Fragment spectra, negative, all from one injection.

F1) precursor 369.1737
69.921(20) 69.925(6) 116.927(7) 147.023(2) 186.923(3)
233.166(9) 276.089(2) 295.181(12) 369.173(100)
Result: Tentative composition C22H26ClN2O-. The spectrum may be mixed. RT = 7.5 min Energy setting: 21.5.

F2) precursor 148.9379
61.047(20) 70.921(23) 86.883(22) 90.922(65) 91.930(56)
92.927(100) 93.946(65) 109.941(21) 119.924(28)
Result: Reads as inorganic or metal-containing ion. The spectrum may be mixed. RT = 7.4 min Energy setting: 21.5.

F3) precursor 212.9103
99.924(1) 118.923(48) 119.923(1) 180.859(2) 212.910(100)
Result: Reads as inorganic or metal-containing ion. RT = 7.3 min Energy setting: 21.5.

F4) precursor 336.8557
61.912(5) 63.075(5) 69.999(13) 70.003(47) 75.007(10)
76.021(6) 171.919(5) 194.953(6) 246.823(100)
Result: Reads as inorganic or metal-containing ion. RT = 7.3 min Energy setting: 21.5.

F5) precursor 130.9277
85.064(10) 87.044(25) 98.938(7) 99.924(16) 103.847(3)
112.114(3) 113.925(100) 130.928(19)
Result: Reads as inorganic or metal-containing ion. RT = 7.5 min Energy setting: 21.5.

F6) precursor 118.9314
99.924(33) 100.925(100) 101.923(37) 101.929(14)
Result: Reads as inorganic or metal-containing ion. The spectrum may be mixed. RT = 7.5 min Energy setting: 21.5.

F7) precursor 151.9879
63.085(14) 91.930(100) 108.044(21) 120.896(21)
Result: Reads as inorganic or metal-containing ion. RT = 7.4 min Energy setting: 21.5.

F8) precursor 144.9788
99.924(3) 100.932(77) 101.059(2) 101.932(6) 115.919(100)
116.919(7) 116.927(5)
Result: Reads as inorganic or metal-containing ion. The spectrum may be mixed. RT = 7.4 min Energy setting: 21.5.

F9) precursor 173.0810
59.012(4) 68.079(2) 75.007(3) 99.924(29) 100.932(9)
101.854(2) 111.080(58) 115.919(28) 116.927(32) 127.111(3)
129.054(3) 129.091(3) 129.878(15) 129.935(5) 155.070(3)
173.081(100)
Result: Reads as inorganic or metal-containing ion. A better scan would help confirm this. RT = 7.4 min Energy setting: 21.5.

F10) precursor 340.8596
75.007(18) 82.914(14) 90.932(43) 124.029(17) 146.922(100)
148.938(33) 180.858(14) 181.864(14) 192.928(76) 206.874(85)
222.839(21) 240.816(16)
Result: Reads as inorganic or metal-containing ion. RT = 7.5 min Energy setting: 21.5.

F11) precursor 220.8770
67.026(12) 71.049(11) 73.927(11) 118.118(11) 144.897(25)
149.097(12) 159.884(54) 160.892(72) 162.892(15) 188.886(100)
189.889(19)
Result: Reads as inorganic or metal-containing ion. RT = 7.5 min Energy setting: 21.5.

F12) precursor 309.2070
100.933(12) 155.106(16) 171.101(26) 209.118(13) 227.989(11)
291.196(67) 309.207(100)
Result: Likely formula C18H30O4 ([M-H]-, ion C18H29O4-). A better scan would help confirm this. RT = 7.5 min Energy setting: 21.5.
Fragment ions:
209.118 = C12H17O3-
291.196 = C18H27O3- loss of H2O
309.207 = precursor

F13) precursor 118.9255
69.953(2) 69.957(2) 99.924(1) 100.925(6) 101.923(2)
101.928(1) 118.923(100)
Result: Reads as inorganic or metal-containing ion. RT = 7.5 min Energy setting: 21.5.

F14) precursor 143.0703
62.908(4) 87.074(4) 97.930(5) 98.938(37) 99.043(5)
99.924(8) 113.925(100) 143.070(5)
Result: Reads as inorganic or metal-containing ion. The spectrum may be mixed. RT = 7.4 min Energy setting: 21.5.

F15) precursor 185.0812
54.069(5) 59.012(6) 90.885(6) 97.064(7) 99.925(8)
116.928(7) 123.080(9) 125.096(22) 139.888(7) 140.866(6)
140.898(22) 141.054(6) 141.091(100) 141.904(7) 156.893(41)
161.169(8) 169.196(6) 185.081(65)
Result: Mass differences fit CO2 to 141.091. No formula scored well. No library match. RT = 7.5 min Energy setting: 21.5.

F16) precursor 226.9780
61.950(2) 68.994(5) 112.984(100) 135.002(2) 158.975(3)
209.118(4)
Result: Reads as inorganic or metal-containing ion. A better scan would help confirm this. RT = 7.5 min Energy setting: 21.5.

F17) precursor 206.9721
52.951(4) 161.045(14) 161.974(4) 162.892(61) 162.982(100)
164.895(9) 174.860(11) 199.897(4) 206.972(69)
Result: Reads as inorganic or metal-containing ion. RT = 7.4 min Energy setting: 21.5.

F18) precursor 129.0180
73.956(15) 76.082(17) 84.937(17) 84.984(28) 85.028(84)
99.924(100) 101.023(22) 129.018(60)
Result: Reads as inorganic or metal-containing ion. The spectrum may be mixed. RT = 7.4 min Energy setting: 21.5.

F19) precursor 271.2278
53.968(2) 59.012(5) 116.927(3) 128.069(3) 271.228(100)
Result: Tentative composition C16H31O3-. RT = 7.4 min Energy setting: 21.5.

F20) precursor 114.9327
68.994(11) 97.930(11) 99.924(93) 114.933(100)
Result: Reads as inorganic or metal-containing ion. A better scan would help confirm this. RT = 7.5 min Energy setting: 21.5.

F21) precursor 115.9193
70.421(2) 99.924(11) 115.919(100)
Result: Reads as inorganic or metal-containing ion. A better scan would help confirm this. RT = 7.4 min Energy setting: 21.5.

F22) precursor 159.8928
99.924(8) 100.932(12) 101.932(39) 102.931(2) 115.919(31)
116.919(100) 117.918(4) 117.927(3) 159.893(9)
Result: Reads as inorganic or metal-containing ion. The spectrum may be mixed. RT = 7.4 min Energy setting: 21.5.

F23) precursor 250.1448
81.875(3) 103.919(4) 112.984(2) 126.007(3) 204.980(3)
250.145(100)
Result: Reads as inorganic or metal-containing ion. A better scan would help confirm this. RT = 7.3 min Energy setting: 21.5.

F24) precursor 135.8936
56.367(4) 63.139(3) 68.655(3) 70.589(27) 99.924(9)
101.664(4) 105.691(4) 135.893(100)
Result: Reads as inorganic or metal-containing ion. A better scan would help confirm this. RT = 7.4 min Energy setting: 21.5.

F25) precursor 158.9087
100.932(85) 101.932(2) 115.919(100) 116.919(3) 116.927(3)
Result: Reads as inorganic or metal-containing ion. The spectrum may be mixed. RT = 7.5 min Energy setting: 21.5.

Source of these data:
Source: Solanum lycopersicum
Instrument: Thermo Q Exactive Plus Orbitrap
Sample metadata: extract: isopropanol/chloroform/methanol lipid extraction; method: C30 reversed phase, negative mode; treatment: control (no waterlogging); strain: Moneymaker; material: roots; chromatography: Reversed phase; Thermo Accucore C30 (150 x 2.1mm,2.6um)
Study: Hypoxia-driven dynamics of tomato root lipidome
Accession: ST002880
